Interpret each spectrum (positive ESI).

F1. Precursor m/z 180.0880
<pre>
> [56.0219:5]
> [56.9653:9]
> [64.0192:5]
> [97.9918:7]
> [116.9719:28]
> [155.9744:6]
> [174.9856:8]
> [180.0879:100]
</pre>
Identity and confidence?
Composition C7H10N5O+; not identified further. A better scan would help confirm this. RT = 0.6 min

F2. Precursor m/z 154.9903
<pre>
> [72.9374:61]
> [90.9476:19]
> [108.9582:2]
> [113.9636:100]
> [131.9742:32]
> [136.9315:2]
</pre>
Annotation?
Likely inorganic or metal-containing ion. Estimated probability 0.80. RT = 0.6 min

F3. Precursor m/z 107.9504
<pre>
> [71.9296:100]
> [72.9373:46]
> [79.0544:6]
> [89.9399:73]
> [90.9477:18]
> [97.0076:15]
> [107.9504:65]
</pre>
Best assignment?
Likely inorganic or metal-containing ion. Estimated probability 0.80. RT = 0.6 min

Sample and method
Sample origin: Mus musculus
Instrument: Q Exactive
Sex: female
Material: vagina
Extract: methanol-water (1:1)
Method: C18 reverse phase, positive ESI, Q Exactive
Title: ABX 3D Mouse Plates 17-21
Accession: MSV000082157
